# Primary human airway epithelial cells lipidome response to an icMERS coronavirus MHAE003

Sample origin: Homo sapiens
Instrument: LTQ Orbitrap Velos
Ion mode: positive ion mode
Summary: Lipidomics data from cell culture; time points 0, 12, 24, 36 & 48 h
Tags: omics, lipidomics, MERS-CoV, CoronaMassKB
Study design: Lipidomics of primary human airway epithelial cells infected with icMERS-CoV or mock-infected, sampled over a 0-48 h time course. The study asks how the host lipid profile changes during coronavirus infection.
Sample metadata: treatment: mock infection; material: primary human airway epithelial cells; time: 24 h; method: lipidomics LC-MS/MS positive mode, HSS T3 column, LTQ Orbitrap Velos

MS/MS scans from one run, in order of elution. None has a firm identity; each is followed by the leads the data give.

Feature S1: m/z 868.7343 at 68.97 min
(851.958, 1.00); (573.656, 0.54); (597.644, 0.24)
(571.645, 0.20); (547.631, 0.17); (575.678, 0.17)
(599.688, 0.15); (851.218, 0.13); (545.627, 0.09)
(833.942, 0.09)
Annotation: Ion formula probably C55H98NO6+.

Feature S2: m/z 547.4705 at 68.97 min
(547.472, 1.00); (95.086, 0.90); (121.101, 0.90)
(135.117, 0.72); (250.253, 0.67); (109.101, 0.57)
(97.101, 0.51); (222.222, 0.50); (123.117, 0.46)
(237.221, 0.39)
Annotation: Ion C35H63O4+, likely [M+H-H2O]+ of C35H64O5; structure open. Likely class: Glycerolipids. Confidence 0.89.
Peak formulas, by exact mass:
m/z 95.086 C7H11+
m/z 97.101 C7H13+
m/z 109.101 C8H13+
m/z 121.101 C9H13+
m/z 123.117 C9H15+
m/z 135.117 C10H15+
m/z 237.221 C16H29O+
m/z 547.472 C35H63O4+ (precursor)

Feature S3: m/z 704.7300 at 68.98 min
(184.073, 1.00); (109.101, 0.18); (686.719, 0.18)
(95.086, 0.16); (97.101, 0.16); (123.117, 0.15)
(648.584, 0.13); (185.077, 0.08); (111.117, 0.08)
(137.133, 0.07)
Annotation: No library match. Formula: undetermined. Losses from the precursor: H2O to 686.719. Low-mass fragments fit 137.133 C10H17+, 123.117 C9H15+, 111.117 C8H15+, 109.101 C8H13+, 97.101 C7H13+, 95.086 C7H11+.

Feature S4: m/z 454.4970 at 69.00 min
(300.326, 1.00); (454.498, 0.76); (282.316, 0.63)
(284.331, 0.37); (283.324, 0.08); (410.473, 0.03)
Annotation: Ion C30H64NO+, likely [M]+ of C30H64NO; structure open. Confidence 0.78.
Peak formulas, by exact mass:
m/z 282.316 C19H40N+ loss of C11H24O
m/z 284.331 C19H42N+ loss of C11H22O
m/z 300.326 C19H42NO+ loss of C11H22
m/z 454.498 C30H64NO+ (precursor)

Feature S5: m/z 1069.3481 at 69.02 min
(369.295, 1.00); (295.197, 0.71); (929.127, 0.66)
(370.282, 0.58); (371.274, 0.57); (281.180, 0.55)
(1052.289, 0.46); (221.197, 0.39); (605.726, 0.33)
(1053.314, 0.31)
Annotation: Reads as siloxane background ion. This scan alone may not settle the call. Confidence 0.93.

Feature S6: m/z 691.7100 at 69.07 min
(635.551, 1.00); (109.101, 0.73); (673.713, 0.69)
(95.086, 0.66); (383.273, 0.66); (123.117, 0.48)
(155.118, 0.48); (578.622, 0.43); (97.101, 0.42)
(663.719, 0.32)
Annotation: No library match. Formula: undetermined. Losses from the precursor: CO to 663.719. Low-mass fragments fit 123.117 C9H15+, 109.101 C8H13+, 97.101 C7H13+, 95.086 C7H11+.

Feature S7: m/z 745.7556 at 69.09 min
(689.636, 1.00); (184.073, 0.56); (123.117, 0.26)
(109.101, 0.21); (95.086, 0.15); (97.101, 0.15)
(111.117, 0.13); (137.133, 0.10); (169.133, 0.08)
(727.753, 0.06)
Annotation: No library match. Formula: undetermined. Low-mass fragments fit 137.133 C10H17+, 123.117 C9H15+, 111.117 C8H15+, 109.101 C8H13+, 97.101 C7H13+, 95.086 C7H11+.

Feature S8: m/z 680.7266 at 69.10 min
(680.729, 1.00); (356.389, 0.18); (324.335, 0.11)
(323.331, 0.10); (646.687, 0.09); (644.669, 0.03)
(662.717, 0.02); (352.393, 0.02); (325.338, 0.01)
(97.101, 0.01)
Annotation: Reads as inorganic or metal-containing ion. This scan alone may not settle the call. Confidence 0.78.

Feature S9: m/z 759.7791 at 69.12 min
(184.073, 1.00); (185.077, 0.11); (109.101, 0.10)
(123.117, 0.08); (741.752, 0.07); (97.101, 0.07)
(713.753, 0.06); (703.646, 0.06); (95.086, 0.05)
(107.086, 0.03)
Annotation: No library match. Formula: undetermined. Low-mass fragments fit 123.117 C9H15+, 109.101 C8H13+, 97.101 C7H13+, 95.086 C7H11+.

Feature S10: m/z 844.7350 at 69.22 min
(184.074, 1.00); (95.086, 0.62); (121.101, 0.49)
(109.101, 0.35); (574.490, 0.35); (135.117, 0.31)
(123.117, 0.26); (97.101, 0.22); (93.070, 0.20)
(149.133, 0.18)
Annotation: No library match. Formula: undetermined. Low-mass fragments fit 149.133 C11H17+, 135.117 C10H15+, 123.117 C9H15+, 121.101 C9H13+, 109.101 C8H13+, 97.101 C7H13+, 95.086 C7H11+, 93.070 C7H9+.

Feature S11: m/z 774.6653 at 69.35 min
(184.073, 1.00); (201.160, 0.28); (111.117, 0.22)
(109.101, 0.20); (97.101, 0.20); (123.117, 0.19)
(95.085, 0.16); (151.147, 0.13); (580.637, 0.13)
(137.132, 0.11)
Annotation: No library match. Formula: undetermined. Low-mass fragments fit 137.132 C10H17+, 123.117 C9H15+, 111.117 C8H15+, 109.101 C8H13+, 97.101 C7H13+, 95.085 C7H11+.

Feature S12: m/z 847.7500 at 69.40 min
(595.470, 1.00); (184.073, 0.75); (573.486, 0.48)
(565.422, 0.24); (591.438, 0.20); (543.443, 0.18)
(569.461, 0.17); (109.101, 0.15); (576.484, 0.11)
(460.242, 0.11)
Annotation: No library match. Formula: undetermined. Low-mass fragments fit 109.101 C8H13+.

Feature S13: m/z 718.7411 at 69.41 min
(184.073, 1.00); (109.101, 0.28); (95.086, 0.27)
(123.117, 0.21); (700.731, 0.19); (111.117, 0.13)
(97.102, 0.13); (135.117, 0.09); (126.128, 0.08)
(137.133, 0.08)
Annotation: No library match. Formula: undetermined. Losses from the precursor: H2O to 700.731. Low-mass fragments fit 137.133 C10H17+, 135.117 C10H15+, 126.128 C8H16N+, 123.117 C9H15+, 111.117 C8H15+, 109.101 C8H13+, 97.102 C7H13+, 95.086 C7H11+.

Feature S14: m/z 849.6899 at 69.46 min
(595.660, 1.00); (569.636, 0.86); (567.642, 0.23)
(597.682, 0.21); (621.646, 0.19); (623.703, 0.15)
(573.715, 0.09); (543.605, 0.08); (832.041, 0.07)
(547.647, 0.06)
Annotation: Ion formula probably C53H94NaO6+. This scan alone may not settle the call.

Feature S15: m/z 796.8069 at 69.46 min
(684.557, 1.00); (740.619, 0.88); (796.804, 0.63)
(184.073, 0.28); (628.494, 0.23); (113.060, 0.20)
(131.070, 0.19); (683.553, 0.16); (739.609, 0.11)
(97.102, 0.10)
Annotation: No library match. Formula: undetermined. Low-mass fragments fit 97.102 C7H13+.
